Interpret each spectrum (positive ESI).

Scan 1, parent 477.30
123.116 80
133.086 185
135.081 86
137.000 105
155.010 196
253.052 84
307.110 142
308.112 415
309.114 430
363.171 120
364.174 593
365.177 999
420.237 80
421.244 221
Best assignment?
Fragments with one fitting formula: 135.081 C9H11O+, 133.086 C6H13O3+, 123.116 C9H15+. Commonly read as 133.086 (polyethylene glycol unit), though other structures fit. Retention time: 175 s.

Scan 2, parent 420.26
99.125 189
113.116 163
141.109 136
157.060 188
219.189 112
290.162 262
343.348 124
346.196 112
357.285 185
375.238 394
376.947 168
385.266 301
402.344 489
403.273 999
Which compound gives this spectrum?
Fragments with one fitting formula: 157.060 C6H9N2O3+. Retention time: 80 s.

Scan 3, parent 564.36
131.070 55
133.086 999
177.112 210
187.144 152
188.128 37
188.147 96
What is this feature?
Fragments with one fitting formula: 133.086 C6H13O3+, 131.070 C6H11O3+. Commonly read as 133.086 (polyethylene glycol unit), though other structures fit. Retention time: 205 s.

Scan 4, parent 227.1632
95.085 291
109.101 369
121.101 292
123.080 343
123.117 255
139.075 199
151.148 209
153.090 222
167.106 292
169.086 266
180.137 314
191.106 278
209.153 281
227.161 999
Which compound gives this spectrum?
Fragments with one fitting formula: 167.106 C10H15O2+, 151.148 C11H19+, 123.117 C9H15+, 123.080 C8H11O+, 121.101 C9H13+, 109.101 C8H13+, 95.085 C7H11+. Retention time: 226 s.

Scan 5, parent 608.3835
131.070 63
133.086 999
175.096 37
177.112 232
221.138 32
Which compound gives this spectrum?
Fragments with one fitting formula: 133.086 C6H13O3+, 131.070 C6H11O3+. Commonly read as 133.086 (polyethylene glycol unit), though other structures fit. Retention time: 201 s.

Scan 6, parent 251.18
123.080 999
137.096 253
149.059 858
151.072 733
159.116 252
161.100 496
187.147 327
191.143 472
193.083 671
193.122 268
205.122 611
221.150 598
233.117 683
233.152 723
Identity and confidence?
Fragments with one fitting formula: 159.116 C12H15+. Retention time: 303 s.

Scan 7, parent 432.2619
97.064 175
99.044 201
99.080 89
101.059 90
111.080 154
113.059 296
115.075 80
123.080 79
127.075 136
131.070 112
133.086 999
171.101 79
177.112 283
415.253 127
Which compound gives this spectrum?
Fragments with one fitting formula: 171.101 C9H15O3+, 133.086 C6H13O3+, 131.070 C6H11O3+, 127.075 C7H11O2+, 123.080 C8H11O+, 115.075 C6H11O2+, 113.059 C6H9O2+, 111.080 C7H11O+, 101.059 C5H9O2+, 99.080 C6H11O+, 99.044 C5H7O2+, 97.064 C6H9O+. Commonly read as 133.086 (polyethylene glycol unit), though other structures fit. Retention time: 189 s.

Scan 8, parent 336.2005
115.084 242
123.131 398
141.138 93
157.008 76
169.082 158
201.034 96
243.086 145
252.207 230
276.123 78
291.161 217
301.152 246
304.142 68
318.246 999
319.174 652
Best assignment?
Fragments with one fitting formula: 141.138 C8H17N2+. Retention time: 283 s.

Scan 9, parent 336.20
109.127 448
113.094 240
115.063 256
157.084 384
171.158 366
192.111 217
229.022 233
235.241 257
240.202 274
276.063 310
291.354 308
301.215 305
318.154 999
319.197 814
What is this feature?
No confident match or formula. Retention time: 31 s.

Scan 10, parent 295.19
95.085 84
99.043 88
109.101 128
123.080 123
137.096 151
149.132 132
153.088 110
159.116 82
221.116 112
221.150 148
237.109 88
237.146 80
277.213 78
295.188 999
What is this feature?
Fragments with one fitting formula: 159.116 C12H15+, 149.132 C11H17+, 137.096 C9H13O+, 123.080 C8H11O+, 109.101 C8H13+, 99.043 C5H7O2+, 95.085 C7H11+. Retention time: 309 s.

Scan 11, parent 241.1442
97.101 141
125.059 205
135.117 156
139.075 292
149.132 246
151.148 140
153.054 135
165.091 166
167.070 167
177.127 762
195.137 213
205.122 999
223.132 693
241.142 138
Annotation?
Fragments with one fitting formula: 153.054 C8H9O3+, 151.148 C11H19+, 149.132 C11H17+, 135.117 C10H15+, 125.059 C7H9O2+, 97.101 C7H13+. Retention time: 169 s.

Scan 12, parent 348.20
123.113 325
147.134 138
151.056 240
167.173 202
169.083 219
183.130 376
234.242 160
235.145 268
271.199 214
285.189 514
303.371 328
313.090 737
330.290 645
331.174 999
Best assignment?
Not annotated. Retention time: 54 s.

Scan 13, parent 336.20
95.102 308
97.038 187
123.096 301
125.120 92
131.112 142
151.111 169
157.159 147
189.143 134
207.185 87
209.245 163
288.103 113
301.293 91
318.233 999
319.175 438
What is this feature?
Fragments with one fitting formula: 157.159 C10H21O+. Retention time: 94 s.

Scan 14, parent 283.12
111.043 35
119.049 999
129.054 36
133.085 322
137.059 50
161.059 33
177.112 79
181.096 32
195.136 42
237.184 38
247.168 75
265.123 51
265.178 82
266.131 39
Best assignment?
Fragments with one fitting formula: 133.085 C6H13O3+. Commonly read as 133.085 (polyethylene glycol unit), though other structures fit. Retention time: 222 s.

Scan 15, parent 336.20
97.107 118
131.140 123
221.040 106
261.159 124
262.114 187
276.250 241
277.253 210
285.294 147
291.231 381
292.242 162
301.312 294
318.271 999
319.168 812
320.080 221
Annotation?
Not annotated. Retention time: 157 s.

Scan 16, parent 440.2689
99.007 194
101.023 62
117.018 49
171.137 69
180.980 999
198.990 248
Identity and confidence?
Fragments with one fitting formula: 101.023 C4H5O3+, 99.007 C4H3O3+. Retention time: 168 s.

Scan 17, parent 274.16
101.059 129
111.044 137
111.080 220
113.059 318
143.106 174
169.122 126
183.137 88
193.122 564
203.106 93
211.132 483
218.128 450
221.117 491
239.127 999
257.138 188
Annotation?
Fragments with one fitting formula: 143.106 C8H15O2+, 111.044 C6H7O2+. Retention time: 300 s.

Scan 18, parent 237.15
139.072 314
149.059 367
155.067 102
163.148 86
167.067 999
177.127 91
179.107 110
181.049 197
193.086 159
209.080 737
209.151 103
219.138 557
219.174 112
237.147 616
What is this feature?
Fragments with one fitting formula: 163.148 C12H19+. Retention time: 330 s.

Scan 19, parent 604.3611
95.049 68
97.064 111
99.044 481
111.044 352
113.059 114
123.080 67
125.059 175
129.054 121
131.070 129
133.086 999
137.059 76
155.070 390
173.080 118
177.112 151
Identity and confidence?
Fragments with one fitting formula: 173.080 C8H13O4+, 155.070 C8H11O3+, 133.086 C6H13O3+, 131.070 C6H11O3+, 129.054 C6H9O3+, 125.059 C7H9O2+, 123.080 C8H11O+, 113.059 C6H9O2+, 111.044 C6H7O2+, 99.044 C5H7O2+, 97.064 C6H9O+, 95.049 C6H7O+. Commonly read as 133.086 (polyethylene glycol unit), though other structures fit. Retention time: 191 s.

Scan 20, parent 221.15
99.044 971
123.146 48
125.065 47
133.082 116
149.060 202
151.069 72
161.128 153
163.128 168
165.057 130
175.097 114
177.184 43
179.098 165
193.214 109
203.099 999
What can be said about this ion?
Fragments with one fitting formula: 161.128 C7H17N2O2+, 99.044 C5H7O2+. Retention time: 215 s.

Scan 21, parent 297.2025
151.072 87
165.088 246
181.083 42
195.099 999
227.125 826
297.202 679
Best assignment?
No confident match or formula. Retention time: 237 s.

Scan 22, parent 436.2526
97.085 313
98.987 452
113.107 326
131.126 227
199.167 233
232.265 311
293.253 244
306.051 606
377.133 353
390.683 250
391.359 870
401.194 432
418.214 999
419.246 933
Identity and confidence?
Fragments with one fitting formula: 113.107 C6H13N2+. Retention time: 86 s.

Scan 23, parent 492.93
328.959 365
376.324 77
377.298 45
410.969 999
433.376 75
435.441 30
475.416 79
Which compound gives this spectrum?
Likely inorganic or metal-containing ion. A better scan would help confirm this. Retention time: 234 s.

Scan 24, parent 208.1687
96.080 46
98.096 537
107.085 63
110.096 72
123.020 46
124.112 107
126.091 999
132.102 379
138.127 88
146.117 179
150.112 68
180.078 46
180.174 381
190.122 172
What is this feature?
Fragments with one fitting formula: 138.127 C9H16N+, 126.091 C7H12NO+, 124.112 C8H14N+, 110.096 C7H12N+, 107.085 C8H11+, 98.096 C6H12N+. Retention time: 199 s.

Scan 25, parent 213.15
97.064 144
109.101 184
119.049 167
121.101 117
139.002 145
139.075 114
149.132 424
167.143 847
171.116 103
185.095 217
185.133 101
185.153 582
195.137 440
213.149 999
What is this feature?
Fragments with one fitting formula: 171.116 C13H15+, 167.143 C11H19O+, 149.132 C11H17+, 139.075 C8H11O2+, 121.101 C9H13+, 109.101 C8H13+. Retention time: 335 s.

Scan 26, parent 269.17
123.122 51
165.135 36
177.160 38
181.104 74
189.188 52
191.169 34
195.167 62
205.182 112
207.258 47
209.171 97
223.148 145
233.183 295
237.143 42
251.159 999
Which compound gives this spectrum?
Not annotated. Retention time: 303 s.

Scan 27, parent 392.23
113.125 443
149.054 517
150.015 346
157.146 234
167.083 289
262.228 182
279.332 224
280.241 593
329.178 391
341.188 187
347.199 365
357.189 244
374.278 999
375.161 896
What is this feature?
No annotation. Retention time: 152 s.

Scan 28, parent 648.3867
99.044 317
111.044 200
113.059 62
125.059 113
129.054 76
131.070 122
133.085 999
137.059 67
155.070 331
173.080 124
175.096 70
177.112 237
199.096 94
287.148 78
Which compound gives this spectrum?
Fragments with one fitting formula: 155.070 C8H11O3+, 133.085 C6H13O3+, 131.070 C6H11O3+, 129.054 C6H9O3+, 125.059 C7H9O2+, 113.059 C6H9O2+, 111.044 C6H7O2+, 99.044 C5H7O2+. Commonly read as 133.085 (polyethylene glycol unit), though other structures fit. Retention time: 187 s.

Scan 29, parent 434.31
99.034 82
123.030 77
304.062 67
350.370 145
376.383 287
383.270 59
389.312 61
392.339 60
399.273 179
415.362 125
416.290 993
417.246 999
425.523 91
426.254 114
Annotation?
No annotation. Retention time: 219 s.

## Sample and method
Organism: Homo sapiens
Mass spectrometer: LTQ Orbitrap Velos
This injection: method: lipidomics, positive mode, HSS T3 column, LTQ Orbitrap Velos; extract: MPLEx chloroform phase (lipids); treatment: mock infection; time: 12 h; material: primary human microvascular endothelial cells
Data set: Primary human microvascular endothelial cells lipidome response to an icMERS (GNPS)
Tags: omics, lipidomics, MERS-CoV
